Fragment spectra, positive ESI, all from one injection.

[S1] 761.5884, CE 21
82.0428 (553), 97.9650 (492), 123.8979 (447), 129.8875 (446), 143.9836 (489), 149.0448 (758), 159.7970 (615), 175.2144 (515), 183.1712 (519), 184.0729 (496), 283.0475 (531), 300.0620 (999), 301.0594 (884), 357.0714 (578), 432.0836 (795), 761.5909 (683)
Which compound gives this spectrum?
Ion formula probably C42H83NO8P+. The selected precursor is its M+1 isotope peak. Retention time: 1702 s.

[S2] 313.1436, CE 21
56.9262 (171), 110.1436 (166), 154.1884 (183), 186.2088 (169), 202.0774 (999, C16H10+•)
Which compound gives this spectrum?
Ion formula probably C19H21O4+. Estimated probability 0.54. Retention time: 1693 s.

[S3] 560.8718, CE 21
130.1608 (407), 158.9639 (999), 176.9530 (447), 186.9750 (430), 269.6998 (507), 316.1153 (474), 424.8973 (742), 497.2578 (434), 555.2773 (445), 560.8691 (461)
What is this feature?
Reads as inorganic or metal-containing ion. A better scan would help confirm this. Estimated probability 0.78. Retention time: 1690 s.

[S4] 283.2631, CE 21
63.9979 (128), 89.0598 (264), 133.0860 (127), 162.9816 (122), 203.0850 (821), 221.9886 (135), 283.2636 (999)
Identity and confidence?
Formula: undetermined. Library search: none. Retention time: 1673 s.

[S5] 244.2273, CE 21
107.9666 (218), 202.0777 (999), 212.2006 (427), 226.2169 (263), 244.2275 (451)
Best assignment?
Ion formula probably C14H30NO2+. Some main peaks are unassigned, so the spectrum may be mixed. Retention time: 1686 s.

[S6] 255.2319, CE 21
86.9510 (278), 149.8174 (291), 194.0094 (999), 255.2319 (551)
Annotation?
Ion formula probably C16H31O2+. Some main peaks are unassigned, so the spectrum may be mixed. Retention time: 1728 s.

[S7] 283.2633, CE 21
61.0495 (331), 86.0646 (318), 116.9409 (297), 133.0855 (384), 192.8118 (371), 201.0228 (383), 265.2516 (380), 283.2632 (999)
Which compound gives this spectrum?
Ion formula probably C18H35O2+. Retention time: 1725 s.

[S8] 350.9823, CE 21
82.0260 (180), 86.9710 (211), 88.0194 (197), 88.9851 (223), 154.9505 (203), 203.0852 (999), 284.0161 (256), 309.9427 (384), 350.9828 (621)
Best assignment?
Reads as inorganic or metal-containing ion. A better scan would help confirm this. Estimated probability 0.78. Retention time: 1702 s.

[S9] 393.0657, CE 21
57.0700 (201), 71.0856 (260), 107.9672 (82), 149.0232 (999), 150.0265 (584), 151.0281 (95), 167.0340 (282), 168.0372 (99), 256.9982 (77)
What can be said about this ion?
Formula: undetermined. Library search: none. The spectrum may be mixed. Retention time: 1684 s.

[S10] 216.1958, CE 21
52.9826 (94), 68.0713 (84), 88.9408 (75), 103.1362 (81), 155.0702 (110), 163.8103 (70), 184.1695 (787, C11H22NO+), 198.1852 (999, C12H24NO+), 216.1955 (830, C12H26NO2+ precursor)
What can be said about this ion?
Ion C12H26NO2+, likely [M+H]+ of C12H25NO2; structure open. Estimated probability 0.84. Retention time: 1676 s.

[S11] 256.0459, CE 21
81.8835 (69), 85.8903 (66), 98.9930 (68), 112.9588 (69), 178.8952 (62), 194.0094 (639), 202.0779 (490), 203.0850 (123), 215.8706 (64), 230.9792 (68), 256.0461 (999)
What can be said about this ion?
Ion formula probably C11H14NO2S2+. A better scan would help confirm this. The spectrum may be mixed. Retention time: 1745 s.

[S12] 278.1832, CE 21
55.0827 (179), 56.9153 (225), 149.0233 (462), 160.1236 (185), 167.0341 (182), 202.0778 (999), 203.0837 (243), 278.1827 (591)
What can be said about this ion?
Ion formula probably C17H25O3+. The selected precursor is its M+1 isotope peak. The spectrum may be mixed. Retention time: 1719 s.

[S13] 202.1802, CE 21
53.0545 (171), 69.9689 (185), 87.1075 (141), 150.9658 (201), 170.1541 (555, C10H20NO+), 184.1698 (999, C11H22NO+), 202.1799 (790, C11H24NO2+ precursor)
Best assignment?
Ion C11H24NO2+, likely [M+H]+ of C11H23NO2; structure open. Estimated probability 0.74. Retention time: 1708 s.
Candidates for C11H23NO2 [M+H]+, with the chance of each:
  11-aminoundecanoicacid, NCCCCCCCCCCC(=O)O (21%)
  not listed (79%)

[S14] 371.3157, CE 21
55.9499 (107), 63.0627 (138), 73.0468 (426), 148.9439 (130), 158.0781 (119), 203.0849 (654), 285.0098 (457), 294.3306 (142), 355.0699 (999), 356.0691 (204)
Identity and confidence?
Reads as siloxane background ion. Estimated probability 0.95. The spectrum may be mixed. Retention time: 1729 s.

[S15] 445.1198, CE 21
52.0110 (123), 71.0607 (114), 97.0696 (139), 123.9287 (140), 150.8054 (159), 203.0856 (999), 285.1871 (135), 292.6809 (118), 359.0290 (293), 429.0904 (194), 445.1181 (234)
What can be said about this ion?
Reads as siloxane background ion. A better scan would help confirm this. Estimated probability 0.93. Retention time: 1712 s.

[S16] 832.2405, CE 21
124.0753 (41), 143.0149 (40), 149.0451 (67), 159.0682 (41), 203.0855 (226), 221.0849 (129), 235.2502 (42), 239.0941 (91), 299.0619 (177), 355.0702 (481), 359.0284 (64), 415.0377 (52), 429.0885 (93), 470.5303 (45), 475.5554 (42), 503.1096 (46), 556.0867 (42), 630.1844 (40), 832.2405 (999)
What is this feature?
Reads as siloxane background ion. Estimated probability 0.95. Retention time: 1714 s.

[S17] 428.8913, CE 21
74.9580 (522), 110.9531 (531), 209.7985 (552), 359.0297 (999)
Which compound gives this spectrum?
Reads as inorganic or metal-containing ion. Estimated probability 0.65. The spectrum may be mixed. Retention time: 1717 s.

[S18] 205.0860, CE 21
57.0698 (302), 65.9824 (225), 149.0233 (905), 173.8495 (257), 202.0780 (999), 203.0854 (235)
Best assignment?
Ion formula probably C12H13O3+. Retention time: 1745 s.

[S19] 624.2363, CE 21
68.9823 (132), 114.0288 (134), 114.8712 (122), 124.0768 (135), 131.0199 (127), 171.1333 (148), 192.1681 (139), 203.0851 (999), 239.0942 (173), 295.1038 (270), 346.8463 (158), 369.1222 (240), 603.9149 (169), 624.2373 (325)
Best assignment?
Formula: undetermined. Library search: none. Retention time: 1716 s.

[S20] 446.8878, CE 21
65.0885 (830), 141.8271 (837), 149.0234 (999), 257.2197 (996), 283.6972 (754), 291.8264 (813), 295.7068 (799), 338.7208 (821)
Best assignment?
Reads as inorganic or metal-containing ion. Estimated probability 0.65. The spectrum may be mixed. Retention time: 1736 s.

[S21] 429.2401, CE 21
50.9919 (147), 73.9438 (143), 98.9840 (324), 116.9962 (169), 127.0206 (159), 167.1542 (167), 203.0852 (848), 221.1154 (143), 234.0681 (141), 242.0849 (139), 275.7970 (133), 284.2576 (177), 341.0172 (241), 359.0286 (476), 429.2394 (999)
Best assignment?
Reads as siloxane background ion. A better scan would help confirm this. Estimated probability 0.93. Retention time: 1741 s.

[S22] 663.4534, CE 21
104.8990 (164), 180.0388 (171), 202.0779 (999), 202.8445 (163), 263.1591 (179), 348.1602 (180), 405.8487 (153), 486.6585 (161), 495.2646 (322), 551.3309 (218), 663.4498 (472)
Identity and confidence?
Ion formula probably C42H64O4P+. Retention time: 1719 s.

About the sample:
Organism or sample type: Homo sapiens; human cytomegalovirus
Mass spectrometer: Thermo Orbitrap Exploris 240
Treatment: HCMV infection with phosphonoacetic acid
Time: 72 hours post infection
Method: positive mode, reversed phase C18
Strain: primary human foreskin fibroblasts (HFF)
Dose: 100 ug/mL
Material: cultured primary fibroblast cells
Title: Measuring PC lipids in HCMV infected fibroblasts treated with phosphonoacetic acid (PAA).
